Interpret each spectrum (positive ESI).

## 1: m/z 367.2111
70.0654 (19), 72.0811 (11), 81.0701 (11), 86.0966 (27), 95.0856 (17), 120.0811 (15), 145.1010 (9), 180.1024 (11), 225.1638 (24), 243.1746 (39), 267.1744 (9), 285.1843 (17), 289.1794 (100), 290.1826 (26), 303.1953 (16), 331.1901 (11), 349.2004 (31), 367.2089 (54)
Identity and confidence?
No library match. Formula: undetermined. Precursor loses H2O to 349.2004, 2 H2O to 331.1901, CH2O2 + H2O to 303.1953. Fragments with one fitting formula: 145.1010 C11H13+, 120.0811 C8H10N+, 95.0856 C7H11+, 86.0966 C5H12N+, 81.0701 C6H9+, 72.0811 C4H10N+, 70.0654 C4H8N+. Elutes at 162 s.

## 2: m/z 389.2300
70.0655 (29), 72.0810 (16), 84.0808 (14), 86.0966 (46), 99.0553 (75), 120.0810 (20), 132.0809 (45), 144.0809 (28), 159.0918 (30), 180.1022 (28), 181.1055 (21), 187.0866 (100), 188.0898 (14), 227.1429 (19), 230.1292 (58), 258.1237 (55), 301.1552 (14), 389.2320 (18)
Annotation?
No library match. Formula: undetermined. Fragments with one fitting formula: 159.0918 C10H11N2+, 144.0809 C10H10N+, 132.0809 C9H10N+, 120.0810 C8H10N+, 99.0553 C4H7N2O+, 86.0966 C5H12N+, 84.0808 C5H10N+, 72.0810 C4H10N+, 70.0655 C4H8N+. Elutes at 161 s.

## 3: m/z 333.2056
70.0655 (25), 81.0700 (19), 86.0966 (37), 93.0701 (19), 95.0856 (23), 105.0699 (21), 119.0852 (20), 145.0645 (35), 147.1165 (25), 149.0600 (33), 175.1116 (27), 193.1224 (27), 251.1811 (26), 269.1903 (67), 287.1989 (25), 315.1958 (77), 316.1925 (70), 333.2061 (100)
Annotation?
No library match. Formula: undetermined. Precursor loses H2O to 315.1958, CH2O2 to 287.1989, CH2O2 + H2O to 269.1903. Fragments with one fitting formula: 147.1165 C11H15+, 119.0852 C9H11+, 105.0699 C8H9+, 95.0856 C7H11+, 93.0701 C7H9+, 86.0966 C5H12N+, 81.0700 C6H9+, 70.0655 C4H8N+. Elutes at 162 s.

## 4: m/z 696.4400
70.0655 (11), 72.0809 (9), 84.0809 (2), 86.0967 (15), 87.0441 (17, C4H7O2+), 89.0598 (100, C4H9O2+), 90.0631 (3), 110.0714 (3), 120.0806 (5), 129.1023 (3), 131.0705 (3), 133.0860 (54, C6H13O3+), 136.0756 (3), 169.0979 (2), 173.1297 (2), 177.1122 (14, C8H17O4+), 180.1023 (5, C10H14NO2+), 447.3453 (2)
What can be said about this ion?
Tentatively HO-PEG15-OH, OCCOCCOCCOCCOCCOCCOCCOCCOCCOCCOCCOCCOCCOCCOCCO (C30H62O16, [M+NH4]+). Elutes at 160 s.
Candidates for C30H62O16 [M+NH4]+, with the chance of each: HO-PEG15-OH, OCCOCCOCCOCCOCCOCCOCCOCCOCCOCCOCCOCCOCCOCCOCCO (0.69); other (0.31)

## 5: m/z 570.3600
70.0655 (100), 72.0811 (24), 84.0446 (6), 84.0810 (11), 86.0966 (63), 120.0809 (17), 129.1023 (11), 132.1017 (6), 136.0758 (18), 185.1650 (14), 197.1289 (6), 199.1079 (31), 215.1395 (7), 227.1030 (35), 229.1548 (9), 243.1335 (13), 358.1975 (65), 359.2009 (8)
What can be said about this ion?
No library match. Formula: undetermined. Fragments with one fitting formula: 120.0809 C8H10N+, 86.0966 C5H12N+, 84.0810 C5H10N+, 84.0446 C4H6NO+, 72.0811 C4H10N+, 70.0655 C4H8N+. Elutes at 161 s.

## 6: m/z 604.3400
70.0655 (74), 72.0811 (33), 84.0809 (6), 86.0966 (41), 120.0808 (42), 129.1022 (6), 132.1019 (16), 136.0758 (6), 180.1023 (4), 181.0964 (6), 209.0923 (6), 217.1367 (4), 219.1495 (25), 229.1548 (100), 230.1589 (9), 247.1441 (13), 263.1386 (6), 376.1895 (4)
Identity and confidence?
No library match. Formula: undetermined. Fragments with one fitting formula: 120.0808 C8H10N+, 86.0966 C5H12N+, 84.0809 C5H10N+, 72.0811 C4H10N+, 70.0655 C4H8N+. Elutes at 162 s.

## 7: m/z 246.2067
69.0703 (17, C5H9+), 81.0702 (15, C6H9+), 86.0966 (23, C5H12N+), 95.0857 (15, C7H11+), 107.0492 (17, C7H7O+), 109.1014 (12, C8H13+), 119.0856 (13, C9H11+), 124.0871 (73), 131.0859 (12, C10H11+), 145.1014 (13), 147.1170 (16, C11H15+ loss of C2H13NO3), 173.0965 (15), 191.1070 (41), 209.1172 (11), 210.1854 (72, C13H24NO+ loss of 2 H2O), 228.1962 (100, C13H26NO2+ loss of H2O), 229.1983 (14), 246.2065 (81, precursor)
Which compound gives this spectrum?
Ion C13H28NO3+, likely [M+H]+ of C13H27NO3; structure open. Elutes at 162 s.

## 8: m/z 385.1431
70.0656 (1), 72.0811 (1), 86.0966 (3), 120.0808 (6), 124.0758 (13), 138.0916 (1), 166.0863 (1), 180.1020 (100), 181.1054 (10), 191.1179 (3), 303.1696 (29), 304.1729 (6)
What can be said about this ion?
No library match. Candidate ion formulas, none certain: C17H25N2O6S+ 0.34. Fragments with one fitting formula: 120.0808 C8H10N+. Elutes at 161 s.

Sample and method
Organism or sample type: Rattus norvegicus
Mass spectrometer: Q Exactive
Material: feces
Dataset: ONR RatStudy
Accession: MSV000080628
